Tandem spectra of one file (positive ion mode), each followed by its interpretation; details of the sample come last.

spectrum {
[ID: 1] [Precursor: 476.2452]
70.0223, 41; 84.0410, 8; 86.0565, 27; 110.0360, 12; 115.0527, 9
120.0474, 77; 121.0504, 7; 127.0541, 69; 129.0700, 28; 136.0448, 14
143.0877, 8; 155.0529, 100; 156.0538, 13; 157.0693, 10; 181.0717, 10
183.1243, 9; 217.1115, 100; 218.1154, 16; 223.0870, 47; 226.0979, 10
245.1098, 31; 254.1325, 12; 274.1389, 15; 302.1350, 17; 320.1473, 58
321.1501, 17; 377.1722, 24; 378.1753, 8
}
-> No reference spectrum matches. No formula scored well. By mass alone: 127.0541 C10H7+. tR 168 s.

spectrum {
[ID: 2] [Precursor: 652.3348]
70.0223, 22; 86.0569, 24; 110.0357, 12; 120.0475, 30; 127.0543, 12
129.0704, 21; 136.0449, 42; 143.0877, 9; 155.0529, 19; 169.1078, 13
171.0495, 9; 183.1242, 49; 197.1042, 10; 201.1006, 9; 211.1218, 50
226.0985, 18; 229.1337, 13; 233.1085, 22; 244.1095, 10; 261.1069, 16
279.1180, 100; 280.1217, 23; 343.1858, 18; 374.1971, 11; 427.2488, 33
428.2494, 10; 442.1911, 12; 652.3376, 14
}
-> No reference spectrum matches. No formula scored well. By mass alone: 169.1078 C7H13N4O+, 127.0543 C10H7+. tR 175 s.

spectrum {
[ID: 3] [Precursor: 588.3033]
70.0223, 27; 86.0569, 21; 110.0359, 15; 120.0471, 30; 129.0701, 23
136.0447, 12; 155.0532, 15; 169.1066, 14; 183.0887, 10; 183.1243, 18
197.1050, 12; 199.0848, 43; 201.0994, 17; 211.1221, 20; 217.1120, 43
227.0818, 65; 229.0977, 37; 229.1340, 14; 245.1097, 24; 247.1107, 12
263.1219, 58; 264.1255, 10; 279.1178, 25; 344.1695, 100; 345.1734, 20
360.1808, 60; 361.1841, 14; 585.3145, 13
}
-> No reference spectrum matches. No formula scored well. tR 175 s.

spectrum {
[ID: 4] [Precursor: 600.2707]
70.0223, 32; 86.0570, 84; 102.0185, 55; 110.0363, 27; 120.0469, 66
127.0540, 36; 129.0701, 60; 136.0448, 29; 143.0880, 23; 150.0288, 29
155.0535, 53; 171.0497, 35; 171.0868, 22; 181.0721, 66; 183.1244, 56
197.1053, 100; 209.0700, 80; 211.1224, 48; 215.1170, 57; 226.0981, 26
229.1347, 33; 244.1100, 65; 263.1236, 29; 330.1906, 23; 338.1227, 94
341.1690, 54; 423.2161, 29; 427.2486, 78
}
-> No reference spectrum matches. No formula scored well. By mass alone: 171.0868 C6H11N4O2+, 127.0540 C10H7+, 102.0185 C3H4NO3+. tR 176 s.

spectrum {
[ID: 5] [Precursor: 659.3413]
70.0223, 9; 120.0472, 16; 141.0718, 25; 169.0704, 41 "C5H13O6+"; 170.0734, 4
199.0845, 25; 217.1122, 10; 227.0823, 49 "C13H11N2O2+"; 228.0852, 6; 229.0979, 18 "C13H13N2O2+"
245.1079, 10 "C17H13N2+"; 247.1099, 9; 298.1404, 8 "C13H20N3O5+"; 316.1521, 10; 326.1589, 6 "C16H24NO6+"
344.1700, 100; 345.1732, 20; 491.2456, 14 "C19H35N6O9+"; 492.2491, 5; 659.3409, 24 "precursor"
}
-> Tentative composition C32H47N6O9+. The call may need more than this one scan. tR 179 s.
Candidates for C32H46N6O9 [M+H]+, with the chance of each: CC(N)C(=O)N1CCCC1C(=O)NC(Cc1ccccc1)C(=O)N1CCCC1C(=O)NC(CCC(=O)O)C(=O)NC(C(=O)O)C(C)C (in silico) 0.15; other 0.85

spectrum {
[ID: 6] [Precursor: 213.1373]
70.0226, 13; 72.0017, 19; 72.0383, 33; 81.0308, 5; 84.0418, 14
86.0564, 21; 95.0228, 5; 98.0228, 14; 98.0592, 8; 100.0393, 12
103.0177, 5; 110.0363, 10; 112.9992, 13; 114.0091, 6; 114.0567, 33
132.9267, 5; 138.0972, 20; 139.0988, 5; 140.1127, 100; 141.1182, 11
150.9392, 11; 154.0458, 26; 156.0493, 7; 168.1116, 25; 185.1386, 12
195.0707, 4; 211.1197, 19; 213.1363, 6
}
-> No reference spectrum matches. No formula scored well. tR 179 s.

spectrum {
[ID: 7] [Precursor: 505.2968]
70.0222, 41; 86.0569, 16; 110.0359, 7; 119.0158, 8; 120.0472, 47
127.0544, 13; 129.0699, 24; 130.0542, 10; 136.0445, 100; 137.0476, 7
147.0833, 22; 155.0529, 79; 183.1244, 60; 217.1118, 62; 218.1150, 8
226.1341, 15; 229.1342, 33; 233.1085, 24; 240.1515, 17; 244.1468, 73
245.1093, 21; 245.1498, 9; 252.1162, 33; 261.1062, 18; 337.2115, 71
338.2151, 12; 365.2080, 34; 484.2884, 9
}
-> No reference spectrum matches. No formula scored well. By mass alone: 127.0544 C10H7+. tR 179 s.

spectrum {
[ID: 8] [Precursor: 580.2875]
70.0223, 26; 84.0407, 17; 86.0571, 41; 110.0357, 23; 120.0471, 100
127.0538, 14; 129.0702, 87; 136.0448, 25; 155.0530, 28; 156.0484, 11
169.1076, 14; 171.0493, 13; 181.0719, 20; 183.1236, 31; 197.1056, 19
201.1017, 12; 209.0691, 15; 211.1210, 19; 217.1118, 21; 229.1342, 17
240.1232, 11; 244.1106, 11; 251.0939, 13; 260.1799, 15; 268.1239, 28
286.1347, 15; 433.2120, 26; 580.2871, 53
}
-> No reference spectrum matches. No formula scored well. By mass alone: 169.1076 C7H13N4O+, 127.0538 C10H7+. tR 183 s.

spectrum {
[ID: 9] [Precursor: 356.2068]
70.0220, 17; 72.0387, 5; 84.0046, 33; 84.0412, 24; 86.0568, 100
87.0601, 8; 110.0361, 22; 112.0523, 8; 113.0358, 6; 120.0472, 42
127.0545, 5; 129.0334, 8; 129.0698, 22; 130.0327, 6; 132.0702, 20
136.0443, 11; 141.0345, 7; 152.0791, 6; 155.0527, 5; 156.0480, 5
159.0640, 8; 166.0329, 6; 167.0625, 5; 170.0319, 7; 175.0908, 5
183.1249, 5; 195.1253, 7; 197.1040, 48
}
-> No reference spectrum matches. No formula scored well. By mass alone: 127.0545 C10H7+. tR 187 s.

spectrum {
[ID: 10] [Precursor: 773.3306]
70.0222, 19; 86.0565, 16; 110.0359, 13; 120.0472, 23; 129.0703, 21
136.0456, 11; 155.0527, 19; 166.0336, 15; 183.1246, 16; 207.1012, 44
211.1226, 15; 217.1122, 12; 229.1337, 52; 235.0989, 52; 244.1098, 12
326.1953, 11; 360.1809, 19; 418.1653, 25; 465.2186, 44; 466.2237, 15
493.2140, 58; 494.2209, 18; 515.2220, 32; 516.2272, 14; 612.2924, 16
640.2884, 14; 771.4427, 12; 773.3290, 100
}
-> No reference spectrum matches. No formula scored well. tR 188 s.

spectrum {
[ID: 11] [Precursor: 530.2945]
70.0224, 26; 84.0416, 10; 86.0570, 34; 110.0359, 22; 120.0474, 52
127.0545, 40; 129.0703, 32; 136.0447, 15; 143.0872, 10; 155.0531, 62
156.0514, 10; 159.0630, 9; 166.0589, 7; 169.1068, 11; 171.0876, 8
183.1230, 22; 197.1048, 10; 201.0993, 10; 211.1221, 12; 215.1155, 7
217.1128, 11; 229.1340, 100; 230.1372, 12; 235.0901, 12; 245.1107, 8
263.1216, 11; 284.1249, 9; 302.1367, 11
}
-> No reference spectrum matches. No formula scored well. By mass alone: 171.0876 C6H11N4O2+, 127.0545 C10H7+. tR 192 s.

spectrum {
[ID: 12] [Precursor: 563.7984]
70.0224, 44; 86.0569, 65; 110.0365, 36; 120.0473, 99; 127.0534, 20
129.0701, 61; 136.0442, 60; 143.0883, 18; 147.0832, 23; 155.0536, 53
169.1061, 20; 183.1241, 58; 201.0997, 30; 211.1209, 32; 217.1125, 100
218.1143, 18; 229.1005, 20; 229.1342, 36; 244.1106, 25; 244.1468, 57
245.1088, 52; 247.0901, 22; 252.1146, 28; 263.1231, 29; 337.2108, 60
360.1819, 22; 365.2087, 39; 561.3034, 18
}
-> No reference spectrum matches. No formula scored well. By mass alone: 127.0534 C10H7+. tR 192 s.

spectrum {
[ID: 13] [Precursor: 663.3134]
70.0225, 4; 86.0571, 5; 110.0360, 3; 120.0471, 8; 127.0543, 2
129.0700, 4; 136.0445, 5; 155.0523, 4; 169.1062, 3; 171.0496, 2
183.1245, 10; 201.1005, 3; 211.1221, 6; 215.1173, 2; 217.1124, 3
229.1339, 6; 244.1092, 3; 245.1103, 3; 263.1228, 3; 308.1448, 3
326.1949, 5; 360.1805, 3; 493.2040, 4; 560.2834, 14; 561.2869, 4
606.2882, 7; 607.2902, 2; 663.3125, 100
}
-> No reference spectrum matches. No formula scored well. By mass alone: 127.0543 C10H7+. tR 194 s.

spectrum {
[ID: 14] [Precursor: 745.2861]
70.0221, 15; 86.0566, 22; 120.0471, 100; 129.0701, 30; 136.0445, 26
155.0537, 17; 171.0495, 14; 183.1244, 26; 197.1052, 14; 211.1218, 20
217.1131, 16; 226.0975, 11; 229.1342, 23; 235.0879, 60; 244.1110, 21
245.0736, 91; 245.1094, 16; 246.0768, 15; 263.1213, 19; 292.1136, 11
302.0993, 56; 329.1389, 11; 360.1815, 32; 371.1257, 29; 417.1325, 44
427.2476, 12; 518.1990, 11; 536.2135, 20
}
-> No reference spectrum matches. No formula scored well. tR 194 s.

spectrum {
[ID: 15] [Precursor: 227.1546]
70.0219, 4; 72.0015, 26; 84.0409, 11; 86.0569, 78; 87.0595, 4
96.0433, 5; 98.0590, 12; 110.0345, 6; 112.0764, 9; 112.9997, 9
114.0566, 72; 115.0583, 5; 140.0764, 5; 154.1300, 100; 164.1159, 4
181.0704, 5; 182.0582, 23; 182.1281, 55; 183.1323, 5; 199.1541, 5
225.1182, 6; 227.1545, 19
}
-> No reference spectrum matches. No formula scored well. tR 196 s.

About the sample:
Species: Paenibacillus
Mass spectrometer: impact HD
Material: bacterial culture extract
Medium: Nutrient Broth
Time: 96 h
Title: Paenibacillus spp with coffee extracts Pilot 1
